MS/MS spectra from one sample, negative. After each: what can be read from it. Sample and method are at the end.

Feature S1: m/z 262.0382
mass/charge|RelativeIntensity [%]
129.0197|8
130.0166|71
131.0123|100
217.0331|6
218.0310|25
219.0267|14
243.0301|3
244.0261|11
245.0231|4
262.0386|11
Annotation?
Likely metal adduct ion. It comes off at 714 s. Energy setting: 30.

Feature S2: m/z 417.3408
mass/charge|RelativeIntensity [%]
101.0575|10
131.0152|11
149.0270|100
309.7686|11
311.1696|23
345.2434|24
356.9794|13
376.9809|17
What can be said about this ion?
Formula candidates: C24H49O3S-, score 0.41. It comes off at 1035 s. Energy setting: 30.

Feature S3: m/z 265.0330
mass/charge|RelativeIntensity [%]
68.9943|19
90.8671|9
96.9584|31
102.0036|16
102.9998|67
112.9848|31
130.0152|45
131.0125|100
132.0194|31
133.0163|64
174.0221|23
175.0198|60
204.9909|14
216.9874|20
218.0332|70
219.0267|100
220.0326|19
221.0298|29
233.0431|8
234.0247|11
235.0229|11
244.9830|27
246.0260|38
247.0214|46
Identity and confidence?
Losses from the precursor: H2O to 247.0214, CH2O2 to 219.0267. It comes off at 958 s. Energy setting: 30.

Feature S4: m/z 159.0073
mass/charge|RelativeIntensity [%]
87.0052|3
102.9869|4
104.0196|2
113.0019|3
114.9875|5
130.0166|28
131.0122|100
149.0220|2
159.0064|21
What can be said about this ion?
Likely formula C9H4O3 ([M-H]-, ion C9H3O3-). It comes off at 1118 s. Energy setting: 30.

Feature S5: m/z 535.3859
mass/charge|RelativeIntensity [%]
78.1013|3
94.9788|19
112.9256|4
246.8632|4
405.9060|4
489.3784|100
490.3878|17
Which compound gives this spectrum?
Formula candidates: C29H51N4O5-, score 0.14. It comes off at 1042 s. Energy setting: 30.

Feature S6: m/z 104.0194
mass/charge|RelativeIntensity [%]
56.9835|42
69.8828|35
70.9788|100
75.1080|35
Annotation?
Likely inorganic or metal-containing ion. It comes off at 720 s. Energy setting: 30.

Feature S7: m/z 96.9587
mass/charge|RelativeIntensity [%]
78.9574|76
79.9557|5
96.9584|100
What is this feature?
Likely inorganic or metal-containing ion. It comes off at 834 s. Energy setting: 30.

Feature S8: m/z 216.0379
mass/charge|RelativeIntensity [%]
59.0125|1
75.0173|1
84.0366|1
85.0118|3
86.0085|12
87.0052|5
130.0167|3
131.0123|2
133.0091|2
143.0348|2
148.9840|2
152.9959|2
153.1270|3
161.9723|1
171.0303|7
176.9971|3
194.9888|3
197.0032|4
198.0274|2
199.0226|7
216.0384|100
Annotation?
Losses from the precursor: C2H8NO4P to 75.0173. It comes off at 726 s. Energy setting: 30.

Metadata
Source: Homo sapiens
Instrument: Agilent 6545 QTOF
Preparation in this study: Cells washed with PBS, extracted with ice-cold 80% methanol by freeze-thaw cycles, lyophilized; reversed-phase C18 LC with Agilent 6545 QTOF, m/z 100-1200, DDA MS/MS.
Run details: genotype: control (empty vector); strain: MDA-MB-231; extract: 80% methanol; material: breast cancer cells; chromatography: Reversed phase; Agilent InfityLab Poroshell 120 SB-C18 (100 x 2.1mm, 2.7um)
Study: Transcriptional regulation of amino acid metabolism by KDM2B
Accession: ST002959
